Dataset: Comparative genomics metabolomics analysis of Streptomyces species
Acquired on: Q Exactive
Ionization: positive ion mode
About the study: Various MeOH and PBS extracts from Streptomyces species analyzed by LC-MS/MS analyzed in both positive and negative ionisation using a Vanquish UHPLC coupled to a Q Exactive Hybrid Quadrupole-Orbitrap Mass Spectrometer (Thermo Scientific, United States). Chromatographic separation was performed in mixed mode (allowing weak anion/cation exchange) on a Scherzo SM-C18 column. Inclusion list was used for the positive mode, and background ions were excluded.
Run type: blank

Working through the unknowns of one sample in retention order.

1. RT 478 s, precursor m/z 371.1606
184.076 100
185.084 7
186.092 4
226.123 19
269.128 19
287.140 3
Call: Ranked ion formulas (unconfirmed): C20H23N2O5+ (85% of fragment height). Top candidate: [M+H]+ of C20H22N2O5. Under C20H23N2O5+: fragments: 226.123 C15H16NO+, 184.076 C12H10NO+. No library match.

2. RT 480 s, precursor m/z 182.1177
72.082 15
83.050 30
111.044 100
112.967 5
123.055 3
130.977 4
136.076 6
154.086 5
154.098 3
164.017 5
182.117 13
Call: Ion C10H16NO2+, likely [M+H]+ of C10H15NO2; structure open. Confidence 0.85.
Candidates for C10H15NO2 [M+H]+, with the chance of each: 5-(1-Pyrrolidinylmethyl)-2-furanmethanol, OCc1ccc(CN2CCCC2)o1 (9%); [5-[(but-3-enylamino)methyl]furan-2-yl]methanol, C=CCCNCc1ccc(CO)o1 (9%); other (82%)
Fragment ions: 72.082 C4H10N+; 83.050 C5H7O+; 111.044 C6H7O2+; 136.076 C8H10NO+; 154.086 C8H12NO2+; 182.117 C10H16NO2+ (precursor)

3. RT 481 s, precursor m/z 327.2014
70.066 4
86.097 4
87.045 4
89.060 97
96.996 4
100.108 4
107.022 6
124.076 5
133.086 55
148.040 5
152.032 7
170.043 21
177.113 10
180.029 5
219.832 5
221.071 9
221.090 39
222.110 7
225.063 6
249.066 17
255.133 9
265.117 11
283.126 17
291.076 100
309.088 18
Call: Best ion formula, uncertain: C14H31O8+. Much of the strong signal is not assigned to this ion.

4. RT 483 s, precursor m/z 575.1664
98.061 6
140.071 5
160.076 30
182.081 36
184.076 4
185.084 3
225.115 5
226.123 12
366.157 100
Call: By mass alone: 140.071 C7H10NO2+, 98.061 C5H8NO+. No confident formula. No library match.

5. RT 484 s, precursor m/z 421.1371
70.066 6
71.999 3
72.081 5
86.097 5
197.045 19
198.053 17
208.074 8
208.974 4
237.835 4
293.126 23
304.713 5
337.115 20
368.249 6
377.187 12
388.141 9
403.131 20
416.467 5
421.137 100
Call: Best ion formula, uncertain: C21H22N2NaO6+. Confidence 0.77.
Fragment ions: 70.066 C4H8N+; 72.081 C4H10N+; 86.097 C5H12N+; 197.045 C9H9O5+; 198.053 C10H9NNaO2+; 208.074 C12H11NNaO+; 293.126 C15H19NO5+•; 421.137 C21H22N2NaO6+ (precursor)

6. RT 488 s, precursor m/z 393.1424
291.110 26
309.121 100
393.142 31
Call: Ion C20H22N2NaO5+, likely [M+Na]+ of C20H22N2O5; structure open. Class: Isoindoles and derivatives. Confidence 0.70.
Candidates for C20H22N2O5 [M+Na]+, with the chance of each: Speradine D, CC(=O)CC(=O)N1C(=O)C2C(Cc3cccc4c3C2(O)C(=O)N4C)C1(C)C (46%); other (54%)
Fragment ions: 291.110 C16H16N2NaO2+; 309.121 C16H18N2NaO3+; 393.142 C20H22N2NaO5+ (precursor)

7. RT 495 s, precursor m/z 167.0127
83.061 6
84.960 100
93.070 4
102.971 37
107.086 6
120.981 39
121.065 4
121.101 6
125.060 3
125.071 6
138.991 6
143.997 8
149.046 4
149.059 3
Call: Reads as inorganic or metal-containing ion. Confidence 0.80.

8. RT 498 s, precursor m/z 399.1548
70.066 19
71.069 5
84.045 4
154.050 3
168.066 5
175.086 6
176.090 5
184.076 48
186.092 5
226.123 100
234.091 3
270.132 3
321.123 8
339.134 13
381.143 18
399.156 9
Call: Precursor loses C2H4O2 to 339.134. By mass alone: 168.066 C8H10NO3+, 70.066 C4H8N+. No confident formula. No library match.

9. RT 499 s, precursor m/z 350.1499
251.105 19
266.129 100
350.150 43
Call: Ion C20H20N3O3+, likely [M+H]+ of C20H19N3O3; structure open. Class: Quinolines and derivatives. Confidence 0.73.
Fragment ions: 251.105 C15H13N3O+•; 266.129 C16H16N3O+; 350.150 C20H20N3O3+ (precursor)

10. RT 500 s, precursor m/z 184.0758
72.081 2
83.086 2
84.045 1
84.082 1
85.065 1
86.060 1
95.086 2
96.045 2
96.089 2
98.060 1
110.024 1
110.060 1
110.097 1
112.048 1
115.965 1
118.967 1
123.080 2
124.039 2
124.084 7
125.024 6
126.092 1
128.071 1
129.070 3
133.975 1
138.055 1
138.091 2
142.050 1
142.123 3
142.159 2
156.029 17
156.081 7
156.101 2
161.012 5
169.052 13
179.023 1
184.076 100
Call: Best ion formula, uncertain: C12H10NO+. Another ion of the same compound would help confirm this.

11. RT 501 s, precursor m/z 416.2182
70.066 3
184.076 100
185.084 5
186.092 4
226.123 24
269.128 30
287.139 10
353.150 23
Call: Ranked ion formulas (unconfirmed): C22H30N3O5+ (97% of fragment height). Top candidate: [M+H]+ of C22H29N3O5. Under C22H30N3O5+: fragments: 353.150 C20H21N2O4+, 287.139 C16H19N2O3+, 269.128 C16H17N2O2+, 226.123 C15H16NO+, 186.092 C12H12NO+, 184.076 C12H10NO+. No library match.

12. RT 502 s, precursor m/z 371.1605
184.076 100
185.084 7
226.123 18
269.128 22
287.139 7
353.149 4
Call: Ranked ion formulas (unconfirmed): C20H23N2O5+ (89% of fragment height). Top candidate: [M+H]+ of C20H22N2O5. Under C20H23N2O5+: fragment formulas: 269.128 C16H17N2O2+, 226.123 C15H16NO+, 184.076 C12H10NO+. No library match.

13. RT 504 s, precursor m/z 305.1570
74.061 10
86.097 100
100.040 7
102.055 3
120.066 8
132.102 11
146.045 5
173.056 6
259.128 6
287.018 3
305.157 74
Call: By mass alone: 132.102 C6H14NO2+, 120.066 C4H10NO3+, 100.040 C4H6NO2+, 86.097 C5H12N+, 74.061 C3H8NO+. No confident formula. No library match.

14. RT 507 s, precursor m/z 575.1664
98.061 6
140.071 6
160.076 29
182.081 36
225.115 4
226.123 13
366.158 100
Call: By mass alone: 140.071 C7H10NO2+, 98.061 C5H8NO+. Ranked ion formulas (unconfirmed): C30H27N2O10+ (97% of fragment height). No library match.

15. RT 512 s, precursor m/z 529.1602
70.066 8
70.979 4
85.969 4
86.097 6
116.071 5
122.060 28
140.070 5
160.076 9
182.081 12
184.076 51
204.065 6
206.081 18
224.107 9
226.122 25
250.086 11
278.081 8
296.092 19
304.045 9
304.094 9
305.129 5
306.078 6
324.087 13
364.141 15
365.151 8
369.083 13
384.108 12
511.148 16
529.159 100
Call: By mass alone: 122.060 C7H8NO+, 116.071 C5H10NO2+, 86.097 C5H12N+, 70.066 C4H8N+. Ranked ion formulas (unconfirmed): C27H26N2NaO8+ (92% of fragment height). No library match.
